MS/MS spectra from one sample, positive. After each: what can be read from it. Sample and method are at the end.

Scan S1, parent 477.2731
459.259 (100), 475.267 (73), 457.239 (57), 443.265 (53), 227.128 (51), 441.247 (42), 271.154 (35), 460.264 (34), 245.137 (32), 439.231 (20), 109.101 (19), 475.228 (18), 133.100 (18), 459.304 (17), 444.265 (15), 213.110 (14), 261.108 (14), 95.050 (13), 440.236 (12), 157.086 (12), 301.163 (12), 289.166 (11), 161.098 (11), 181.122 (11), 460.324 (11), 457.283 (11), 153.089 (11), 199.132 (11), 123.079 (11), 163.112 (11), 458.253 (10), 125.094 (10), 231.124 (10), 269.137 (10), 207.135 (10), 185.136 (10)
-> By mass alone: 163.112 C11H15O+, 157.086 C8H13O3+, 133.100 C10H13+, 109.101 C8H13+, 95.050 C6H7O+. Retention 264 s.

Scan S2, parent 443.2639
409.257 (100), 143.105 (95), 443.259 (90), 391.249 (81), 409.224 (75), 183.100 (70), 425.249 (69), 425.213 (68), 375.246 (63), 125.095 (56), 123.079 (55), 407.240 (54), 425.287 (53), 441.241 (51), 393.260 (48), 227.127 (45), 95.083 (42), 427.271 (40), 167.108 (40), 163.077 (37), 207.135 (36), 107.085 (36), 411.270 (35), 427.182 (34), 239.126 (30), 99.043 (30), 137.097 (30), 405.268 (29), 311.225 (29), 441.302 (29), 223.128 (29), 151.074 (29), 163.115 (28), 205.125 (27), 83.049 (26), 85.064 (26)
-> Neutral losses: 2 H2O to 407.240. By mass alone: 137.097 C9H13O+, 107.085 C8H11+. Retention 265 s.

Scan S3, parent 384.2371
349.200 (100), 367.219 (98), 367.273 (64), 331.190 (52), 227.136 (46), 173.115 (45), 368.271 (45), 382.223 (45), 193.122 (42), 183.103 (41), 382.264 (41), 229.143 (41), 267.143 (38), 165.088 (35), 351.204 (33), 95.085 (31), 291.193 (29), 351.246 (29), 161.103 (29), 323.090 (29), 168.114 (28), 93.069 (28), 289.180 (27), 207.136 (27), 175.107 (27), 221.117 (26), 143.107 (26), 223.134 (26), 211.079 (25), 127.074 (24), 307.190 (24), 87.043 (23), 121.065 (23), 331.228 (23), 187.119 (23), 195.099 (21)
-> Neutral losses: H2O + NH3 to 349.200. By mass alone: 121.065 C8H9O+, 95.085 C7H11+, 93.069 C7H9+, 87.043 C4H7O2+. Retention 266 s.

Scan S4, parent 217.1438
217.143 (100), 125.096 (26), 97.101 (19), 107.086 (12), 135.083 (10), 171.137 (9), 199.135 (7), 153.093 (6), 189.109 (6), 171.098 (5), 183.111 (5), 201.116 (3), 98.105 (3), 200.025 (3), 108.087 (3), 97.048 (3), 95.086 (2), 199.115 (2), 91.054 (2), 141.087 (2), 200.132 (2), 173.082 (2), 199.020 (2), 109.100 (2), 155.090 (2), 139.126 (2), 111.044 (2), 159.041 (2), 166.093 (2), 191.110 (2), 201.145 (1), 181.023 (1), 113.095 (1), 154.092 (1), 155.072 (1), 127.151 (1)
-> Neutral losses: CH2O2 to 171.137. Likely formula C11H20O4 ([M+H]+, ion C11H21O4+). This scan alone may not settle the call. Retention 268 s.
Possible structures for C11H20O4 [M+H]+ (probability): 0.38 azelaic acid monoethyl ester, CCOC(=O)CCCCCCCC(=O)O; 0.62 something else

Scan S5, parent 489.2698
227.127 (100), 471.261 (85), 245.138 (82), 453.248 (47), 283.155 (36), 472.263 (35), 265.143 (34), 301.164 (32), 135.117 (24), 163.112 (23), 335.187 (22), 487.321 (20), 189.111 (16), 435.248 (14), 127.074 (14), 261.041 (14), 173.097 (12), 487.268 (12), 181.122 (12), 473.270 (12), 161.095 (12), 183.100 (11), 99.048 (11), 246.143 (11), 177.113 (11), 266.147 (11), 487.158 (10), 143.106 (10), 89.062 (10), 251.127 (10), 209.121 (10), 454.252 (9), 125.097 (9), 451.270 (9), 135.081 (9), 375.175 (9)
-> Neutral losses: H2O to 471.261, 2 H2O to 453.248. Main product ions: 471.261 C24H39O9+, 227.127 C12H19O4+. Best ion formula, uncertain: C24H41O10+. Retention 268 s.

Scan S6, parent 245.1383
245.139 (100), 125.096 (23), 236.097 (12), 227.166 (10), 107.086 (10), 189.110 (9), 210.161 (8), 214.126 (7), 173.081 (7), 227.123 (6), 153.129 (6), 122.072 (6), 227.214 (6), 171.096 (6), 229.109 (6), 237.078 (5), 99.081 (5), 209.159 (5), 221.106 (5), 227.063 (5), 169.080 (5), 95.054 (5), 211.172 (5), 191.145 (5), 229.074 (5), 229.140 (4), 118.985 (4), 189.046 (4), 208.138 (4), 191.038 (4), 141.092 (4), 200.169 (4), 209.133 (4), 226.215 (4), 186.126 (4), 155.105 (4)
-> Neutral losses: C6H10O4 to 99.081. Best ion formula, uncertain: C12H21O5+. Retention 270 s.

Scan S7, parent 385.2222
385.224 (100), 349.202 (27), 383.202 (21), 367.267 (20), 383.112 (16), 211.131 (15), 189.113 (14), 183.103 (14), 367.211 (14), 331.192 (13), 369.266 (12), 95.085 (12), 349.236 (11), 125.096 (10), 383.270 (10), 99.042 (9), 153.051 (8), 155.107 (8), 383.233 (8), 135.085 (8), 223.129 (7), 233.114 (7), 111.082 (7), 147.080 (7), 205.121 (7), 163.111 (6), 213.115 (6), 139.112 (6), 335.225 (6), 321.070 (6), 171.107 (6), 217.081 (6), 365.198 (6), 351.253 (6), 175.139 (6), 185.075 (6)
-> Neutral losses: H2O to 367.211, 2 H2O to 349.202, 3 H2O to 331.192. Peaks explained: 367.211 C20H31O6+, 349.202 C20H29O5+, 331.192 C20H27O4+, 211.131 C12H19O3+, 189.113 C9H17O4+, 183.103 C10H15O3+. Best ion formula, uncertain: C20H33O7+. Retention 272 s.

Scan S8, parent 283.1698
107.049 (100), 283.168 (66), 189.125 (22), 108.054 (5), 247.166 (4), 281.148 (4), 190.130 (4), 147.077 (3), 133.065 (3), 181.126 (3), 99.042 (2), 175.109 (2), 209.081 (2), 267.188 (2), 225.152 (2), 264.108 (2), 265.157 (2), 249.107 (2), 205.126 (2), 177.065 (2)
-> Ion formula C19H23O2+; adduct and structure open. This scan alone may not settle the call. Retention 273 s.

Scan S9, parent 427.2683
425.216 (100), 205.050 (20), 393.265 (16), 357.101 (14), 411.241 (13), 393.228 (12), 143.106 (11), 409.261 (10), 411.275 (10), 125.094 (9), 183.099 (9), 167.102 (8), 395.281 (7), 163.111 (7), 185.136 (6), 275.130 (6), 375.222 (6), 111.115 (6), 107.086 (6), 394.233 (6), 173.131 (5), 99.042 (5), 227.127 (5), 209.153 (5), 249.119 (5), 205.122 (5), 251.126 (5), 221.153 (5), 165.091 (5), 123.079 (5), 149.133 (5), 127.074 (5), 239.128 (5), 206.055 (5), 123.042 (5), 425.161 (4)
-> Best ion formula, uncertain: C23H39O7+. Retention 275 s.

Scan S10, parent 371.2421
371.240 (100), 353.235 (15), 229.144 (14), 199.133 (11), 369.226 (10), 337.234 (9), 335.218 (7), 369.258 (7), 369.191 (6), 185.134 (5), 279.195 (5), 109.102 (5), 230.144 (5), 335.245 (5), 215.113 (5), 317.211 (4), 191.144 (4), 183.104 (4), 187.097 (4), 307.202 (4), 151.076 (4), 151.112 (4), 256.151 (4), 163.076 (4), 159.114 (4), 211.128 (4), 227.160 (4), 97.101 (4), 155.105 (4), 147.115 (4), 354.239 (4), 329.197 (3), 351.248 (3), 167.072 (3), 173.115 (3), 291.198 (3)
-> Neutral losses: C3H6 to 329.197, 3 H2O to 317.211. Assigned ions: 317.211 C20H29O3+, 279.195 C17H27O3+, 229.144 C12H21O4+, 199.133 C11H19O3+, 191.144 C13H19O+, 109.102 C8H13+. Best ion formula, uncertain: C20H35O6+. Retention 277 s.

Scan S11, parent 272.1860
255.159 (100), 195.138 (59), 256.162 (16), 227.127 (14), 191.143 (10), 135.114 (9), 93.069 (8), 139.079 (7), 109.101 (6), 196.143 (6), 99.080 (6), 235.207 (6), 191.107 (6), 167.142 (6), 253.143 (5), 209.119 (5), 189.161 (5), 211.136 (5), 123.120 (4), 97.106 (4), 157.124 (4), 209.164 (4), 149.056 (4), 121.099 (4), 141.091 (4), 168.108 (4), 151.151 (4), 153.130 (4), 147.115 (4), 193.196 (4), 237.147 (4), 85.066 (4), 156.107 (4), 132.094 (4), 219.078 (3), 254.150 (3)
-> Neutral losses: NH3 to 255.159, C2H7N to 227.127. Best ion formula, uncertain: C14H26NO4+. Retention 277 s.

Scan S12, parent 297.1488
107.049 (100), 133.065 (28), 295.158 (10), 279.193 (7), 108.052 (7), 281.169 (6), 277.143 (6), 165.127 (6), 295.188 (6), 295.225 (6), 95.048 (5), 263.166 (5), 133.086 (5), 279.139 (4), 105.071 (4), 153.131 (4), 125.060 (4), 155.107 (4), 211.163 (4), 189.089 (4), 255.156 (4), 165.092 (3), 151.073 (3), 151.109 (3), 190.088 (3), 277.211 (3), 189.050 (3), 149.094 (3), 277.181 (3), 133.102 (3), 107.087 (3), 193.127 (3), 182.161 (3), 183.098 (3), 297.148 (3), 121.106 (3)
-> Likely formula C19H20O3 ([M+H]+, ion C19H21O3+). Retention 278 s.

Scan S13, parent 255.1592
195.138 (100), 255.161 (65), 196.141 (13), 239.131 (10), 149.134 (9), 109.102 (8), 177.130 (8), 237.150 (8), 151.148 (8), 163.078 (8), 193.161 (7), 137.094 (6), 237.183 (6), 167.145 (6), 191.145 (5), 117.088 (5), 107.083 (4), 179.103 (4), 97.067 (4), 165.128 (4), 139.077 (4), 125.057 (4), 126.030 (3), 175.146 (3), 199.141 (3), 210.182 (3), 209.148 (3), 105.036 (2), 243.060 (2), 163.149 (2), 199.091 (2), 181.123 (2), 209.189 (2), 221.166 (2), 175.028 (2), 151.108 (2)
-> Neutral losses: C2H4O2 to 195.138. Peaks explained: 195.138 C12H19O2+, 151.148 C11H19+, 109.102 C8H13+. Likely formula C14H22O4 ([M+H]+, ion C14H23O4+). Retention 278 s.

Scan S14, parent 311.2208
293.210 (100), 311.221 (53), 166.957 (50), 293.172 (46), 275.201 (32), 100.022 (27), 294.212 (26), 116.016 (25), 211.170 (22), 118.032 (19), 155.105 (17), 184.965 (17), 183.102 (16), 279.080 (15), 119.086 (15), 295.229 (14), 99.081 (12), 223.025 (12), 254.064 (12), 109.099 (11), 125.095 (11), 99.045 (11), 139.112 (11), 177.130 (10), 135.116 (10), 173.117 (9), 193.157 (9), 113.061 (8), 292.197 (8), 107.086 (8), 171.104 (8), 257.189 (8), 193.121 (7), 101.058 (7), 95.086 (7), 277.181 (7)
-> Neutral losses: H2O to 293.210, 2 H2O to 275.201. Fragment formulas: 293.210 C18H29O3+, 275.201 C18H27O2+, 211.170 C13H23O2+, 155.105 C9H15O2+. Likely formula C18H30O4 ([M+H]+, ion C18H31O4+). Retention 279 s.

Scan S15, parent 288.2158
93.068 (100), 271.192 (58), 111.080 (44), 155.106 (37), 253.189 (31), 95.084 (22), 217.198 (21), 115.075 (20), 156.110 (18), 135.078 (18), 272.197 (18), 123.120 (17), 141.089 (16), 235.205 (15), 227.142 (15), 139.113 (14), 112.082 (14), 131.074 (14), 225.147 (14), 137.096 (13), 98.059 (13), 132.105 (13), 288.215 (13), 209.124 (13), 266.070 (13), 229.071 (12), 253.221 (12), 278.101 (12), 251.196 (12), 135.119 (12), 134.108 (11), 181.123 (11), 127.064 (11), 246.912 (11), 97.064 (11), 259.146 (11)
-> Main product ions: 271.192 C15H27O4+, 111.080 C7H11O+, 93.068 C7H9+. Ion formula C15H30NO4+; adduct and structure open. Retention 279 s.

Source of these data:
Source given for the study: Homo sapiens
Mass spectrometer: maXis
Preparation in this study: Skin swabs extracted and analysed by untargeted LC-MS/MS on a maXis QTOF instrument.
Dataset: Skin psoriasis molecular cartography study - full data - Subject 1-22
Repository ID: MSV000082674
